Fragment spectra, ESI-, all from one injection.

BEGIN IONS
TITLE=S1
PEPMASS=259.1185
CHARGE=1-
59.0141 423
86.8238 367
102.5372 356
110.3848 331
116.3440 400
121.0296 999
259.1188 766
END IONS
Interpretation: Composition C12H19O6-; not identified further. RT = 1418 s Collision energy 30.

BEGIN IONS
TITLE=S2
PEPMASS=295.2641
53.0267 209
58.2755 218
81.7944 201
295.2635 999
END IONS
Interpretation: Best ion formula, uncertain: C19H35O2-. A better scan would help confirm this. The spectrum may be mixed. RT = 1419 s Collision energy 30.

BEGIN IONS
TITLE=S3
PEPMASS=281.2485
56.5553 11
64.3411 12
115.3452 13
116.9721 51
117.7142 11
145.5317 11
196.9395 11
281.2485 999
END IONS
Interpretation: Best ion formula, uncertain: C18H33O2-. A better scan would help confirm this. RT = 1419 s Collision energy 30.

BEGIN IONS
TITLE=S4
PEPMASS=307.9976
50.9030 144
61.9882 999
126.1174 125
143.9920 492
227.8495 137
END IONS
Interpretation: Reads as salt cluster ion (C6H9NO9Na3-). RT = 1419 s Collision energy 30.

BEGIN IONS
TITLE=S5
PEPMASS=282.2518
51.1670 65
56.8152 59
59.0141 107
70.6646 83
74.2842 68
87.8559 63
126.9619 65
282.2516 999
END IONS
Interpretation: Best ion formula, uncertain: C18H33O2-. What was isolated is the M+1 isotope of that ion. RT = 1420 s Collision energy 30.

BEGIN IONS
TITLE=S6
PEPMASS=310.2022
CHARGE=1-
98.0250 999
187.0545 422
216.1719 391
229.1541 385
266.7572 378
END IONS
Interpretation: Composition C17H28NO4-; not identified further. A better scan would help confirm this. RT = 1420 s Collision energy 30.

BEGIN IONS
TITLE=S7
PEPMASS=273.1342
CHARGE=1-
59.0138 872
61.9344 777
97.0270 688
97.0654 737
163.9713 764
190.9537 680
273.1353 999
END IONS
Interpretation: Best ion formula, uncertain: C13H21O6-. A better scan would help confirm this. Some main peaks are unassigned, so the spectrum may be mixed. RT = 1420 s Collision energy 30.

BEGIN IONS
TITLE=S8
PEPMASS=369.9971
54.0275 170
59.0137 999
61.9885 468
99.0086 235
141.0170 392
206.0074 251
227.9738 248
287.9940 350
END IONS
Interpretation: Reads as magnesium adduct ion (MgC16H9NO6Cl-). The spectrum may be mixed. RT = 1420 s Collision energy 30.

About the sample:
Organism: Caenorhabditis elegans
Mass spectrometer: Thermo Orbitrap ID-X Tribrid
This injection: genotype: osm-8(dr170) ptr-23(dr180) double mutant; time: day 1 adult; material: whole worms (day 1 adults); method: negative mode lipidomics, C18; medium: NGM plates with OP50, 51 mM NaCl; sample source: C.Elegans tissue
Data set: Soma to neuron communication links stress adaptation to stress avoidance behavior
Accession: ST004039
